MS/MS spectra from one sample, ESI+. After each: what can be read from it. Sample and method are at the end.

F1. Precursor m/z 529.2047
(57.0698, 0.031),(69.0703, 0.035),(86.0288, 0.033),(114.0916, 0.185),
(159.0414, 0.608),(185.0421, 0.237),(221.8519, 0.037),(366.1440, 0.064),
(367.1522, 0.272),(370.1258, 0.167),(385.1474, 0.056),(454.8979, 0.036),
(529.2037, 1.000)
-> Low-mass fragments fit 114.0916 C6H12NO+, 69.0703 C5H9+, 57.0698 C4H9+. No confident formula. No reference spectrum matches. Retention time: 161 s.

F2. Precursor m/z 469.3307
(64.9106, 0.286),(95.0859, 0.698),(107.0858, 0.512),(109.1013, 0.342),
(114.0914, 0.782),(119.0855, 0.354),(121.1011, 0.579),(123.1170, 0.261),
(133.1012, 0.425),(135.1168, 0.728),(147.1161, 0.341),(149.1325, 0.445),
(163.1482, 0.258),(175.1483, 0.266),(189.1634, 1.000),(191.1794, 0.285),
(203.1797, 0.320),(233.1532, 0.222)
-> Low-mass fragments fit 163.1482 C12H19+, 149.1325 C11H17+, 135.1168 C10H15+, 133.1012 C10H13+, 123.1170 C9H15+, 119.0855 C9H11+, 114.0914 C6H12NO+, 109.1013 C8H13+, 107.0858 C8H11+, 95.0859 C7H11+. No confident formula. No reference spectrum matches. Retention time: 165 s.

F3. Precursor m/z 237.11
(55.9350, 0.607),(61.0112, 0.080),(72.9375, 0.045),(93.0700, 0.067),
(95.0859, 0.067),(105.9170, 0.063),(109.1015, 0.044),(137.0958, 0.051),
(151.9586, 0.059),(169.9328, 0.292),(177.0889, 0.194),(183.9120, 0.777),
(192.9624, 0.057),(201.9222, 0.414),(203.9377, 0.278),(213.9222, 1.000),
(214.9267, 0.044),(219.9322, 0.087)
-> Reads as inorganic or metal-containing ion. Confidence 0.80. Retention time: 166 s.

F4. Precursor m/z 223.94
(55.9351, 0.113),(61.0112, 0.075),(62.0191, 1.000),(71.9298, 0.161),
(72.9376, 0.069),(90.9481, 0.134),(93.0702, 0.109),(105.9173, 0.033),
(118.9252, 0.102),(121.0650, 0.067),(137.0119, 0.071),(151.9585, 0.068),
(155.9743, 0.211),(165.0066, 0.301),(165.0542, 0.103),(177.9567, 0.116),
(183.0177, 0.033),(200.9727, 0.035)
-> No confident formula. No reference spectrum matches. Retention time: 167 s.

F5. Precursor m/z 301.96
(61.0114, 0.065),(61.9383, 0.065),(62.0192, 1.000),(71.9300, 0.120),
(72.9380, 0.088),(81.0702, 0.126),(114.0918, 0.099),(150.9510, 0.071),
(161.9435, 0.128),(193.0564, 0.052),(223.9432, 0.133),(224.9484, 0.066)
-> Reads as inorganic or metal-containing ion. A better scan would help confirm this. Confidence 0.78. Retention time: 168 s.

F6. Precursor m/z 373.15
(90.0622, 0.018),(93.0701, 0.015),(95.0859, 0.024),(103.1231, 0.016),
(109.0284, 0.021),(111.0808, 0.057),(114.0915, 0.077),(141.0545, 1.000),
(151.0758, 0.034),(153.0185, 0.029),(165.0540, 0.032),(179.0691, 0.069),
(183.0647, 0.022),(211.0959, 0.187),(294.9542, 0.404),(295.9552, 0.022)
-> Low-mass fragments fit 141.0545 C7H9O3+, 114.0915 C6H12NO+, 111.0808 C7H11O+. No confident formula. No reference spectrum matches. Retention time: 168 s.

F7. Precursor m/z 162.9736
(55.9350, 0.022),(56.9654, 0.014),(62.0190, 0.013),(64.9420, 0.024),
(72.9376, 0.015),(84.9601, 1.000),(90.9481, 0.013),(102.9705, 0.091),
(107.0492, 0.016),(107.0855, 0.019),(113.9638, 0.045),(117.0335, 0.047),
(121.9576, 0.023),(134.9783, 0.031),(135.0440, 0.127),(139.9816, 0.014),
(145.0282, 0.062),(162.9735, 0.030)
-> Reads as inorganic or metal-containing ion. Confidence 0.80. Retention time: 169 s.

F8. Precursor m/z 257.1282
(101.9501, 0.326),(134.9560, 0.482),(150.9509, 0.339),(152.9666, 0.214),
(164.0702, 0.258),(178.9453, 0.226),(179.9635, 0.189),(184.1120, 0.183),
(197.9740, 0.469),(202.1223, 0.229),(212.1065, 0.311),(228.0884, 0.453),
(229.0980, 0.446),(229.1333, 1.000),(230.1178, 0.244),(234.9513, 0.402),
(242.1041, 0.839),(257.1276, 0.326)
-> No confident formula. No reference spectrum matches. Retention time: 179 s.

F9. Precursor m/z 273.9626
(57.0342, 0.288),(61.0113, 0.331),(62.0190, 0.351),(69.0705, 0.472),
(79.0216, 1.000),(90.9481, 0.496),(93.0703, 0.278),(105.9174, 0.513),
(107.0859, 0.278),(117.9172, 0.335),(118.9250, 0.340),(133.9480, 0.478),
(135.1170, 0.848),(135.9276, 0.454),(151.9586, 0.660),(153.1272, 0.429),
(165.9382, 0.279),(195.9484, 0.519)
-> Reads as inorganic or metal-containing ion. Confidence 0.80. Retention time: 181 s.

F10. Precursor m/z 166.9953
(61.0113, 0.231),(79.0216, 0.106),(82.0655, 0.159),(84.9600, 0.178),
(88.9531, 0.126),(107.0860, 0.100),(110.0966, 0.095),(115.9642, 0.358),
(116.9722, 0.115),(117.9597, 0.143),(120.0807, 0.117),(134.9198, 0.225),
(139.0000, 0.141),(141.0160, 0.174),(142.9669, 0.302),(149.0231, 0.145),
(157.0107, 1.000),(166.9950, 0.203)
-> No confident formula. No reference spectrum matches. Retention time: 182 s.

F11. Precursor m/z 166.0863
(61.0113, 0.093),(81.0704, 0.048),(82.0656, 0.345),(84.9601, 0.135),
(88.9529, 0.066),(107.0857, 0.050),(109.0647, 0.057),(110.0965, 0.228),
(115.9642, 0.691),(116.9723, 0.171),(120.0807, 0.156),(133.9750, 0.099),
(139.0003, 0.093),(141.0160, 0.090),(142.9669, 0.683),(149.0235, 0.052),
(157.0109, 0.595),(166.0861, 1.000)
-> Low-mass fragments fit 120.0807 C8H10N+, 110.0965 C7H12N+, 109.0647 C7H9O+, 107.0857 C8H11+, 82.0656 C5H8N+, 81.0704 C6H9+. Commonly read as 120.0807 (phenylalanine immonium), though other structures fit. No confident formula. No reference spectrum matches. Retention time: 183 s.

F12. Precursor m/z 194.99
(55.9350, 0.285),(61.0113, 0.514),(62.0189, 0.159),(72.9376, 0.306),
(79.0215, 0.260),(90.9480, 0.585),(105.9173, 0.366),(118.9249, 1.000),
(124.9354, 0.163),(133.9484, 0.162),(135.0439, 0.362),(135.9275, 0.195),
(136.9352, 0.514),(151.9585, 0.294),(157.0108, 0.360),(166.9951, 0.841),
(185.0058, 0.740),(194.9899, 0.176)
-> Reads as inorganic or metal-containing ion. Confidence 0.80. Retention time: 184 s.

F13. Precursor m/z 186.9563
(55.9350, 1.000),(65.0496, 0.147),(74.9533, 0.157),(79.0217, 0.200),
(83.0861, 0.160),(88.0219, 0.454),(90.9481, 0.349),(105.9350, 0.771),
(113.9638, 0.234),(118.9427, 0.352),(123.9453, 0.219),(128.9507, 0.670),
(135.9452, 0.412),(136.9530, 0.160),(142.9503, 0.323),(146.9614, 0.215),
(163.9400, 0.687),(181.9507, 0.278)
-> Reads as inorganic or metal-containing ion. Confidence 0.80. Retention time: 195 s.

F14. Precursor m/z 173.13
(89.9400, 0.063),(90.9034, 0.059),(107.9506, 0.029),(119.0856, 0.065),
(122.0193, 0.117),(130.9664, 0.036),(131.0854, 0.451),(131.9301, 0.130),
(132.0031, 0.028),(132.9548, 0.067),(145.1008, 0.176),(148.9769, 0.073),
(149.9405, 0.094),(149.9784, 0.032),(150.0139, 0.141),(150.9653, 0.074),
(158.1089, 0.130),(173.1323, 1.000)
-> No confident formula. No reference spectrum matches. Retention time: 196 s.

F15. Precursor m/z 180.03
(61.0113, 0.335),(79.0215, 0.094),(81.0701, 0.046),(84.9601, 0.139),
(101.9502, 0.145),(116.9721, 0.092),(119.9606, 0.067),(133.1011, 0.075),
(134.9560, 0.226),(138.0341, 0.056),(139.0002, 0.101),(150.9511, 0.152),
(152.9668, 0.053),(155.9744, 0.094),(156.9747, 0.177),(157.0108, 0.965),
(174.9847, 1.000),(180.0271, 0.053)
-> Reads as inorganic or metal-containing ion. Confidence 0.80. Retention time: 196 s.

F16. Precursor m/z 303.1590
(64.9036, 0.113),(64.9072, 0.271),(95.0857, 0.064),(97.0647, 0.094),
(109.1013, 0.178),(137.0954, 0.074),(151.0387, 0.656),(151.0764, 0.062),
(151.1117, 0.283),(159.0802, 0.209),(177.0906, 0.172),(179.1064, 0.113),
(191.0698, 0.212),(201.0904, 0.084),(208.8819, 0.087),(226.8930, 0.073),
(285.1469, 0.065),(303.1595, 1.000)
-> Low-mass fragments fit 159.0802 C11H11O+, 151.1117 C10H15O+, 151.0387 C8H7O3+, 109.1013 C8H13+, 97.0647 C6H9O+, 95.0857 C7H11+. No confident formula. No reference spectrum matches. Retention time: 205 s.

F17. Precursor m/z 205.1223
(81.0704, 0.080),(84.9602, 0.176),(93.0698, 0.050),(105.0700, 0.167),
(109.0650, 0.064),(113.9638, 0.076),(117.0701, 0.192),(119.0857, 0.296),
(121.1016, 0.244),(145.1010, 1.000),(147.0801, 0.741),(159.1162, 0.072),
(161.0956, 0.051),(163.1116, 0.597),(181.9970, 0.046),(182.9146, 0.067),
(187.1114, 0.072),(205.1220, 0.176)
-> Low-mass fragments fit 163.1116 C11H15O+, 145.1010 C11H13+, 119.0857 C9H11+, 117.0701 C9H9+, 109.0650 C7H9O+, 105.0700 C8H9+, 81.0704 C6H9+. No confident formula. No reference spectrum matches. Retention time: 206 s.

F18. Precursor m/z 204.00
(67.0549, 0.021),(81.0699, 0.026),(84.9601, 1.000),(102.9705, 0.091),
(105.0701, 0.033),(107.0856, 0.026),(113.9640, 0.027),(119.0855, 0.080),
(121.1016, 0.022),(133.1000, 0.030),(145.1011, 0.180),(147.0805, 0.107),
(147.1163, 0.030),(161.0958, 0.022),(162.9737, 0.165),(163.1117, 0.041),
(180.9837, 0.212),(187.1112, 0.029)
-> Probably not a sample metabolite as such: calcium adduct ion, CaC5H10NO3S+. Confidence 0.53. Retention time: 207 s.

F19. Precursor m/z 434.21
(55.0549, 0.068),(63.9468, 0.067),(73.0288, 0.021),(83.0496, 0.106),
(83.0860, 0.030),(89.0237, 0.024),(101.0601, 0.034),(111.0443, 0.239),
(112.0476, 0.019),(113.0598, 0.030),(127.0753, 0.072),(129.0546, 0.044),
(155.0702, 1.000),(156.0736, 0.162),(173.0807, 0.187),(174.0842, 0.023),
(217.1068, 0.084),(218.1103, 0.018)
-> [M+H]+ of C20H32O10; best candidate, uncertain: 1,4,7,14,17,20-hexaoxacyclohexacosane-8,13,21,26-tetrone, O=C1CCCCC(=O)OCCOCCOC(=O)CCCCC(=O)OCCOCCO1. What was isolated is the M+1 isotope of that ion. Confidence 0.60. Retention time: 209 s.

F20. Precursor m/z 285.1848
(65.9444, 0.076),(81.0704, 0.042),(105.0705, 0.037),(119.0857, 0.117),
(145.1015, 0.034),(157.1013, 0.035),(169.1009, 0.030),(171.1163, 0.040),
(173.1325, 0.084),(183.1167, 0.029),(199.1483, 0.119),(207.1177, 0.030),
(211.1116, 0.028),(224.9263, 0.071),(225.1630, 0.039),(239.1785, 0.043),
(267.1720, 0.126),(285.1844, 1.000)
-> Low-mass fragments fit 173.1325 C13H17+, 157.1013 C12H13+, 145.1015 C11H13+, 119.0857 C9H11+, 105.0705 C8H9+, 81.0704 C6H9+. No confident formula. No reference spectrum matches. Retention time: 211 s.

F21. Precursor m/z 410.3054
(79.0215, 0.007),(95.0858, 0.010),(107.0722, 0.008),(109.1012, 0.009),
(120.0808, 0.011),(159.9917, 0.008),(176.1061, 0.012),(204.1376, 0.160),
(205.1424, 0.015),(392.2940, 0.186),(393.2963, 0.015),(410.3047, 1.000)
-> Low-mass fragments fit 120.0808 C8H10N+, 95.0858 C7H11+. No confident formula. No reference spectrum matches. Retention time: 212 s.

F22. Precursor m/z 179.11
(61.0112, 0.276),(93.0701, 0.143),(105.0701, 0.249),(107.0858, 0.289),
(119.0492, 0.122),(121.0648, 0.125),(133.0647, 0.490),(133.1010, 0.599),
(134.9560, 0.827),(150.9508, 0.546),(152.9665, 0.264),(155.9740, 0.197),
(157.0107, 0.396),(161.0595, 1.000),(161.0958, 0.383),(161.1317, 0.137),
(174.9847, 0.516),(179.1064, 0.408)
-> No confident formula. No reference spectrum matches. Retention time: 214 s.

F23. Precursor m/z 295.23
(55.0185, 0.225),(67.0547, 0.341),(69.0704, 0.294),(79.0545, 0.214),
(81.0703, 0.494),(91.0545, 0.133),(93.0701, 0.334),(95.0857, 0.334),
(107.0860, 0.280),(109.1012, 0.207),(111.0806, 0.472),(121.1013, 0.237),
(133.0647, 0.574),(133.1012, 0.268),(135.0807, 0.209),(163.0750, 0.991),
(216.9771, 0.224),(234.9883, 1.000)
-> Low-mass fragments fit 95.0857 C7H11+, 93.0701 C7H9+, 91.0545 C7H7+, 81.0703 C6H9+, 79.0545 C6H7+, 69.0704 C5H9+, 67.0547 C5H7+, 55.0185 C3H3O+. No confident formula. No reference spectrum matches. Retention time: 214 s.

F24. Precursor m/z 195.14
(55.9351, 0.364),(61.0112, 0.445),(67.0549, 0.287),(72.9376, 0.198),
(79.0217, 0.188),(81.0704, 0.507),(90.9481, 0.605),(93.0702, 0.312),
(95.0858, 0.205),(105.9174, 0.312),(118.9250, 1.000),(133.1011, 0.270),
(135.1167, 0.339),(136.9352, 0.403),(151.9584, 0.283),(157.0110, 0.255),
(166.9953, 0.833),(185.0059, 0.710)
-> Low-mass fragments fit 95.0858 C7H11+, 93.0702 C7H9+, 81.0704 C6H9+. No confident formula. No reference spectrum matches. Retention time: 215 s.

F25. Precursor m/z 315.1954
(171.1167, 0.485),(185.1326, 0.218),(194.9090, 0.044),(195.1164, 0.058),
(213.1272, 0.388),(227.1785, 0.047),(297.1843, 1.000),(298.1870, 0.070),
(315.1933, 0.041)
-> Low-mass fragments fit 171.1167 C13H15+. No confident formula. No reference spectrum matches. Retention time: 215 s.

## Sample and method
Source: Euphorbiaceae
MS platform: Q-Exactive Plus
Preparation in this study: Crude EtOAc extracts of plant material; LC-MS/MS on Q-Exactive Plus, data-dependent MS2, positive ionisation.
Material: plant crude extract
Method: Q-Exactive Plus, ddMS2, positive mode
Extract: ethyl acetate
Setting: New Caledonia
Title: New Caledonian Euphorbiaceae part2
Accession: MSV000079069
